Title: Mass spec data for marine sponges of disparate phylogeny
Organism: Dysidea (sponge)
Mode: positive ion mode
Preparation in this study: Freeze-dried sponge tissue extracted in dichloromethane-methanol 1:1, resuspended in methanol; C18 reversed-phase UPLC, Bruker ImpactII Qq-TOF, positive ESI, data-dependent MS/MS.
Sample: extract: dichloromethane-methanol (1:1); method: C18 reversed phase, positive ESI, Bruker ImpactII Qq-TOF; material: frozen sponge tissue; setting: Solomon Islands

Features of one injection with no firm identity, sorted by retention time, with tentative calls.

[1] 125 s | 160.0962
[160.096, 100] "precursor"
[114.091, 23] "C6H12NO+ (loss of CH2O2)"
[158.117, 6]
[142.086, 4] "C7H12NO2+ (loss of H2O)"
[127.063, 4]
Annotation: C7H14NO3+; most likely C7H13NO3 as [M+H]+. No structure assigned. Confidence 0.89.
Chance of each structure for C7H13NO3 [M+H]+: Betonicine, C[N+]1(C)CC(O)CC1C(=O)[O-] (0.34) | 4-hydroxy-1-methylpiperidine-2-carboxylic acid, CN1CCC(O)CC1C(=O)O (0.04) | something else (0.62)

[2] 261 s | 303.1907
[144.101, 100] "C7H14NO2+"
[84.081, 22] "C5H10N+"
[303.191, 18] "precursor"
[145.104, 8]
[244.133, 5]
Annotation: Tentative composition C14H27N2O5+. Confidence 0.72.
Chance of each structure for C14H26N2O5 [M+H]+: CCCCCC(=O)N(CN(O)C=O)CC(C)(C)CC(=O)O (0.10) | COC(=O)C(CCCCNC(C)=O)NC(=O)OC(C)(C)C (0.03) | something else (0.87)

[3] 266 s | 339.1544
[339.154, 100] "precursor"
[234.136, 31] "C13H18N2O2+•"
[293.149, 29] "C15H21N2O4+ (loss of CH2O2)"
[261.123, 18] "C14H17N2O3+ (loss of C2H6O3)"
[219.112, 17] "C12H15N2O2+"
[235.143, 13] "C13H19N2O2+"
[221.127, 11] "C12H17N2O2+"
[220.119, 9] "C12H16N2O2+•"
[263.139, 8] "C14H19N2O3+ (loss of C2H4O3)"
[294.153, 5]
[236.149, 5]
[205.109, 4] "C12H15NO2+•"
[204.125, 4] "C12H16N2O+•"
[203.118, 4] "C12H15N2O+"
[233.127, 4] "C13H17N2O2+"
[217.133, 4] "C13H17N2O+"
[193.096, 4] "C10H13N2O2+"
[206.107, 3]
Annotation: Tentative composition C16H23N2O6+. The call may need more than this one scan. Confidence 0.60.

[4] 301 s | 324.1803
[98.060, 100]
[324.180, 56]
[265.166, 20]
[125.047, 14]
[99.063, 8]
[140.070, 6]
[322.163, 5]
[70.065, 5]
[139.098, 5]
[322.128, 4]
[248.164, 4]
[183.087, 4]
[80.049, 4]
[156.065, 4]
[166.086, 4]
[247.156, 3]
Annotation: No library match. Candidate ion formulas, none certain: C17H26NO5+ 0.74. Under C17H26NO5+: assigned ions: 248.164 C15H22NO2+, 140.070 C7H10NO2+, 98.060 C5H8NO+, 70.065 C4H8N+.

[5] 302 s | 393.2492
[375.238, 100] "C20H31N4O3+ (loss of H2O)"
[393.248, 47] "precursor"
[376.242, 22]
[316.190, 20] "C19H26NO3+ (loss of CH7N3O)"
[391.203, 6]
[288.195, 6] "C18H26NO2+"
[189.127, 6] "C13H17O+"
[317.193, 4]
[199.112, 3]
[298.180, 3]
[161.132, 3]
[201.125, 3]
Annotation: C20H33N4O4+; most likely C20H32N4O4 as [M+H]+. No structure assigned. Confidence 0.73.

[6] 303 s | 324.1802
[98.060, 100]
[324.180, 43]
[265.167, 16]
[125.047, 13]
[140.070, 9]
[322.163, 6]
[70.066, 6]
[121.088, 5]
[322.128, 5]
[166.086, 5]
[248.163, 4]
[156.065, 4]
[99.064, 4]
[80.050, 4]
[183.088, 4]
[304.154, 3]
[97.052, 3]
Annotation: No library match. Candidate ion formulas, none certain: C17H26NO5+ 0.87. Under C17H26NO5+: peaks explained: 166.086 C9H12NO2+, 156.065 C7H10NO3+, 140.070 C7H10NO2+, 98.060 C5H8NO+, 70.066 C4H8N+.

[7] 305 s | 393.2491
[375.239, 100] "C20H31N4O3+ (loss of H2O)"
[393.249, 53] "precursor"
[376.242, 24]
[316.190, 24] "C19H26NO3+ (loss of CH7N3O)"
[189.127, 10] "C13H17O+"
[298.180, 7] "C19H24NO2+ (loss of CH9N3O2)"
[161.132, 7] "C12H17+"
[288.196, 7] "C18H26NO2+"
[182.082, 6]
[248.129, 5] "C14H18NO3+"
[256.133, 5]
[317.194, 5]
[173.133, 4] "C13H17+"
[191.141, 4]
[270.185, 4]
Annotation: C20H33N4O4+; most likely C20H32N4O4 as [M+H]+. No structure assigned. Confidence 0.72.

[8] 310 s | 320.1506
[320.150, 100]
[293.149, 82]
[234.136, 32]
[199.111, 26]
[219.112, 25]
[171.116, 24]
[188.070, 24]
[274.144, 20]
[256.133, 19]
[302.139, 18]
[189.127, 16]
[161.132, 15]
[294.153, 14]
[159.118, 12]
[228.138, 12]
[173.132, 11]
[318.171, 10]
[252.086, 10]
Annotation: Probably not a sample metabolite as such: calcium adduct ion, CaC14H24N4O2+. Confidence 0.53.

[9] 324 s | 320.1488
[320.149, 100] "precursor"
[318.169, 48]
[286.143, 46]
[302.138, 27] "C17H20NO4+ (loss of H2O)"
[318.132, 22]
[199.111, 20] "C14H15O+"
[256.133, 20] "C16H18NO2+ (loss of CH2O2 + H2O)"
[274.143, 19] "C16H20NO3+ (loss of CH2O2)"
[171.116, 16] "C13H15+"
[287.147, 16]
[188.070, 16] "C11H10NO2+"
[258.148, 15] "C16H20NO2+ (loss of CH2O3)"
[228.138, 14] "C15H18NO+ (loss of C2H4O4)"
[304.154, 14]
[189.127, 14] "C13H17O+"
[173.132, 13] "C13H17+"
[105.070, 13] "C8H9+"
[107.085, 12] "C8H11+"
Annotation: C17H22NO5+; most likely C17H21NO5 as [M+H]+. No structure assigned. Confidence 0.85.

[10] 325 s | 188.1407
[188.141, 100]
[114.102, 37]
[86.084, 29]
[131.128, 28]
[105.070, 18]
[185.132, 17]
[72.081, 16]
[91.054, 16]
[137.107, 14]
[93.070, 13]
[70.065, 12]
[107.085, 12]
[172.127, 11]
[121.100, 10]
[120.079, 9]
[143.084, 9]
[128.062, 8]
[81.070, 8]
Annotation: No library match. No confident formula. Losses from the precursor: C5H8 to 120.079. Low-mass fragments fit 143.084 C11H11+, 114.102 C5H12N3+, 107.085 C8H11+, 93.070 C7H9+, 81.070 C6H9+, 72.081 C4H10N+, 70.065 C4H8N+.

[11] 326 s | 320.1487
[320.149, 100] "precursor"
[318.169, 40]
[286.143, 32]
[302.138, 30] "C17H20NO4+ (loss of H2O)"
[274.143, 24] "C16H20NO3+ (loss of CH2O2)"
[256.132, 22] "C16H18NO2+ (loss of CH2O2 + H2O)"
[171.116, 22] "C13H15+"
[199.111, 20] "C14H15O+"
[189.127, 17] "C13H17O+"
[318.133, 15]
[258.149, 15] "C16H20NO2+ (loss of CH2O3)"
[188.070, 14] "C11H10NO2+"
[228.138, 13] "C15H18NO+ (loss of C2H4O4)"
[304.154, 13]
[159.116, 12] "C12H15+"
[161.132, 11] "C12H17+"
[232.096, 11] "C13H14NO3+ (loss of C4H8O2)"
[287.148, 11]
Annotation: C17H22NO5+; most likely C17H21NO5 as [M+H]+. No structure assigned. Confidence 0.86.

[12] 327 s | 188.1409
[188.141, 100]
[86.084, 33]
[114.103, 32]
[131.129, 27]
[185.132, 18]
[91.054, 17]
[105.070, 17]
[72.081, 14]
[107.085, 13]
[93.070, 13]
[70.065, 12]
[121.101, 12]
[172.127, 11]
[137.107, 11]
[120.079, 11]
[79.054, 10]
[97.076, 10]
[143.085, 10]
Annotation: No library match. No confident formula. Losses from the precursor: C5H8 to 120.079. Low-mass fragments fit 143.085 C11H11+, 107.085 C8H11+, 97.076 C5H9N2+, 93.070 C7H9+, 79.054 C6H7+, 72.081 C4H10N+, 70.065 C4H8N+.

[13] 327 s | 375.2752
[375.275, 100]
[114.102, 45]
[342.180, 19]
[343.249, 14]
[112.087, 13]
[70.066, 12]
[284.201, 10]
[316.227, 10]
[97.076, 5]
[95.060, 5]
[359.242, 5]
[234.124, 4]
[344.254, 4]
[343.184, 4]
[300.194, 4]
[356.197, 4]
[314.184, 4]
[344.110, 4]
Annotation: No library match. No confident formula. Losses from the precursor: CH4O to 343.249. Low-mass fragments fit 114.102 C5H12N3+, 112.087 C5H10N3+, 97.076 C5H9N2+, 95.060 C5H7N2+, 70.066 C4H8N+.

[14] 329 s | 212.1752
[212.175, 100] "precursor"
[170.153, 53] "C10H20NO+ (loss of CH2N2)"
[152.143, 28] "C10H18N+ (loss of CH4N2O)"
[171.157, 5]
[168.066, 5]
[182.044, 4]
[154.049, 3]
Annotation: C11H22N3O+; most likely C11H21N3O as [M+H]+. No structure assigned. Confidence 0.80.

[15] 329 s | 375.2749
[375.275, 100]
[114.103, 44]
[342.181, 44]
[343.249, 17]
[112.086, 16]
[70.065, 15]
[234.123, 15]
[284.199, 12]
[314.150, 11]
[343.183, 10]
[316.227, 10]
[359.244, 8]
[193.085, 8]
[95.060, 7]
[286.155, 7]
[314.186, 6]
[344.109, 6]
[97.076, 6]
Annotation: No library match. No confident formula. Losses from the precursor: CH4O to 343.249. Low-mass fragments fit 112.086 C5H10N3+, 97.076 C5H9N2+, 95.060 C5H7N2+, 70.065 C4H8N+.
